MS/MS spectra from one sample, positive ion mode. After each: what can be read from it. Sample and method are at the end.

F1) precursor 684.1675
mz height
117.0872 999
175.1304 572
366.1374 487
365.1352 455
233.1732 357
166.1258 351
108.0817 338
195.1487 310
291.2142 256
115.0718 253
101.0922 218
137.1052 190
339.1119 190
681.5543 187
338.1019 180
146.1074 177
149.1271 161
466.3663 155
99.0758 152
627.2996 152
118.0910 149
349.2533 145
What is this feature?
Low-mass fragments fit 108.0817 C7H10N+. Retention time: 6.7 min.

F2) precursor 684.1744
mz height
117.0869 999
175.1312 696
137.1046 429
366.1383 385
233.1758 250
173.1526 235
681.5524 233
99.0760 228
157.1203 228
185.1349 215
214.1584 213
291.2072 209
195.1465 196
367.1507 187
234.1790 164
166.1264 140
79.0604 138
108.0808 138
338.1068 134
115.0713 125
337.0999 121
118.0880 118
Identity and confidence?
Low-mass fragments fit 108.0808 C7H10N+. Retention time: 6.8 min.

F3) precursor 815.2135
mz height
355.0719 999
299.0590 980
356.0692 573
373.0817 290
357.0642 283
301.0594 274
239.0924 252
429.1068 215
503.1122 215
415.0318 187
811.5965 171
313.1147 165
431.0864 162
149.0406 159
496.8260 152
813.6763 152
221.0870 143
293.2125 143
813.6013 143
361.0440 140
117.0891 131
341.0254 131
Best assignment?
Likely siloxane background ion. This scan alone may not settle the call. Estimated probability 0.93. Retention time: 6.8 min.

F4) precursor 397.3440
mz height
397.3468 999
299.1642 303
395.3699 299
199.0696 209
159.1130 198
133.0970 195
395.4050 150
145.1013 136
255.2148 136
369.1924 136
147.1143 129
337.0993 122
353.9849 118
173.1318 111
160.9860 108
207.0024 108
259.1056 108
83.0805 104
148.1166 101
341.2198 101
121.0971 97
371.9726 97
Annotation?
Best ion formula, uncertain: C28H45O+. This scan alone may not settle the call. Much of the strong signal is not assigned to this ion. Retention time: 6.9 min.

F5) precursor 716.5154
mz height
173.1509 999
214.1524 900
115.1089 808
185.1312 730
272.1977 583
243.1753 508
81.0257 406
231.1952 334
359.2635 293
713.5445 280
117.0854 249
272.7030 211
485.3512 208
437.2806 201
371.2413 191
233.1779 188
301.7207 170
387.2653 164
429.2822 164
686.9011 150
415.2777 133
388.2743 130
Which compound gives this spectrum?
Unassigned. Retention time: 7.0 min.

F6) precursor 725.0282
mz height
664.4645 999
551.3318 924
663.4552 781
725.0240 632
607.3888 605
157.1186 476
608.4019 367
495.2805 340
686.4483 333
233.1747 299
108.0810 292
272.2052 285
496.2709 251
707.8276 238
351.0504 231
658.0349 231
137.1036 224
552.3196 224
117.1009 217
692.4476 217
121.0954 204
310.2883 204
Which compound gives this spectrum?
Low-mass fragments fit 121.0954 C4H13N2O2+, 117.1009 C5H13N2O+, 108.0810 C7H10N+. Retention time: 7.0 min.

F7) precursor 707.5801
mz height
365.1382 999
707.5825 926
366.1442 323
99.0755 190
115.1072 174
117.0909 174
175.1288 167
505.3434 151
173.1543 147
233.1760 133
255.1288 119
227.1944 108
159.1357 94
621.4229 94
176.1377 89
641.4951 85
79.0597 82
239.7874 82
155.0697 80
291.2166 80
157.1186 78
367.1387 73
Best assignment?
Low-mass fragments fit 173.1543 C10H21O2+. Retention time: 7.1 min.

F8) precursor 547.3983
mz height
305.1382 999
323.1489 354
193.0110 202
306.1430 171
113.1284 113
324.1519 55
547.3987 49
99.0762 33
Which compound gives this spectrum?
Ion C33H55O6+, likely [M+H]+ of C33H54O6; structure open. Likely class: Benzene and substituted derivatives. Estimated probability 0.94. Retention time: 7.2 min.
Peaks:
  547.3987 precursor
  323.1489 C17H23O6+
  305.1382 C17H21O5+
  193.0110 C9H5O5+
Chance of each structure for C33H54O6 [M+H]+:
  Tris(2-ethylhexyl)trimellitate, CCCCC(CC)COC(=O)c1ccc(C(=O)OCC(CC)CCCC)c(C(=O)OCC(CC)CCCC)c1 (0.30)
  trioctyl benzene-1,2,4-tricarboxylate, CCCCCCCCOC(=O)c1ccc(C(=O)OCCCCCCCC)c(C(=O)OCCCCCCCC)c1 (0.14)
  tris(6-methylheptyl) benzene-1,2,4-tricarboxylate, CC(C)CCCCCOC(=O)c1ccc(C(=O)OCCCCCC(C)C)c(C(=O)OCCCCCC(C)C)c1 (0.09)
  trioctan-2-yl benzene-1,2,4-tricarboxylate, CCCCCCC(C)OC(=O)c1ccc(C(=O)OC(C)CCCCCC)c(C(=O)OC(C)CCCCCC)c1 (0.04)
  something else (0.43)

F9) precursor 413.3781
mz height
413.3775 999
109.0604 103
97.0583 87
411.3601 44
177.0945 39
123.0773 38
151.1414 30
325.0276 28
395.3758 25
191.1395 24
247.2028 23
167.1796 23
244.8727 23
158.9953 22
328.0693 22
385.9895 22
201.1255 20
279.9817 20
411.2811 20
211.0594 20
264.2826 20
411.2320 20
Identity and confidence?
Best ion formula, uncertain: C29H49O+. This scan alone may not settle the call. Retention time: 7.2 min.

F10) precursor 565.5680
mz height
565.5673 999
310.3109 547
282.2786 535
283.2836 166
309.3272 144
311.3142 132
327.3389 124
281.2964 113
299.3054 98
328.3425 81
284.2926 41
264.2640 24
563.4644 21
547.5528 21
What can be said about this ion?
[M+H]+ of C36H72N2O2; probably N-[2-(hexadecanoylamino)ethyl]octadecanamide, CCCCCCCCCCCCCCCCCC(=O)NCCNC(=O)CCCCCCCCCCCCCCC or a near isomer. Estimated probability 0.72. Retention time: 7.4 min.
Peaks:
  565.5673 precursor
  327.3389 C20H43N2O+
  310.3109 C20H40NO+
  309.3272 C20H41N2+
  299.3054 C18H39N2O+
  284.2926 C18H38NO+
  282.2786 C18H36NO+
  281.2964 C18H37N2+
Chance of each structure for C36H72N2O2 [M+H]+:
  N-[2-(hexadecanoylamino)ethyl]octadecanamide, CCCCCCCCCCCCCCCCCC(=O)NCCNC(=O)CCCCCCCCCCCCCCC (0.72)
  something else (0.28)

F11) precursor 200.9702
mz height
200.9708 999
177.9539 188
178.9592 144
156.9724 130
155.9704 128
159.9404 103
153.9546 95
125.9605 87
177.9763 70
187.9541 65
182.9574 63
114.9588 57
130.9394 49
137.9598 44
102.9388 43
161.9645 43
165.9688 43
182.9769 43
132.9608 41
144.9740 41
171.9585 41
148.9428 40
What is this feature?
Likely inorganic or metal-containing ion. This scan alone may not settle the call. Estimated probability 0.76. Retention time: 7.4 min.

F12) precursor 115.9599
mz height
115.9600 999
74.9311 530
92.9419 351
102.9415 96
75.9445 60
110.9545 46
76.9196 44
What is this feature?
Likely inorganic or metal-containing ion. Estimated probability 0.80. Retention time: 7.4 min.

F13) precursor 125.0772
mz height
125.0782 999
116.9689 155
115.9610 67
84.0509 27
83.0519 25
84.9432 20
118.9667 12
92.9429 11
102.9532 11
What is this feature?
Likely inorganic or metal-containing ion. Estimated probability 0.80. Retention time: 7.5 min.

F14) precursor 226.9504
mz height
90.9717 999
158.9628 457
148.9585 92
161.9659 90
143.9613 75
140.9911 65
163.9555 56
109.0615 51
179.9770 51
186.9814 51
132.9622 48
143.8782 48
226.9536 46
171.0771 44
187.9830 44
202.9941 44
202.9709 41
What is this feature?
Probably not a sample metabolite as such: salt cluster ion, C3H3O6Na4+. This scan alone may not settle the call. Estimated probability 0.95. Retention time: 7.5 min.

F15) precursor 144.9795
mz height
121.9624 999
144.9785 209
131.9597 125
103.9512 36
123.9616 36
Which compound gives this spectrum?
Likely inorganic or metal-containing ion. This scan alone may not settle the call. Estimated probability 0.65. Retention time: 7.5 min.

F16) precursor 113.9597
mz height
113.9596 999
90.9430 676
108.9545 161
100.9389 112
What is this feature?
Likely inorganic or metal-containing ion. Estimated probability 0.80. Retention time: 7.5 min.

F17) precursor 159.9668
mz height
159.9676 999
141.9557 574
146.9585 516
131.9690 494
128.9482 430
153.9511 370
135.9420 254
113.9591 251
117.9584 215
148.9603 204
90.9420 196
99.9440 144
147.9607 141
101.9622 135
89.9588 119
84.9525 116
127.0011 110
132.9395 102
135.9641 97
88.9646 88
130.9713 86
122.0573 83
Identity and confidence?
Likely inorganic or metal-containing ion. This scan alone may not settle the call. Estimated probability 0.71. Retention time: 7.6 min.

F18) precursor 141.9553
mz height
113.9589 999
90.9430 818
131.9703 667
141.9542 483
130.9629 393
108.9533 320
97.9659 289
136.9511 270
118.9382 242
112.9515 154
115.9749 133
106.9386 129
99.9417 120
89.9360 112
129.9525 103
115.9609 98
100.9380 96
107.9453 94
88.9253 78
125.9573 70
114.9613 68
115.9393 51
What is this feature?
Likely inorganic or metal-containing ion. Estimated probability 0.80. Retention time: 7.6 min.

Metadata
Organism: Homo sapiens
MS platform: maXis
Study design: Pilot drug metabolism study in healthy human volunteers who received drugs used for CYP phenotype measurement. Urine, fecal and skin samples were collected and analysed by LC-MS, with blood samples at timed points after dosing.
Clinical group: healthy
Material: skin
Title: DrugMetabolism
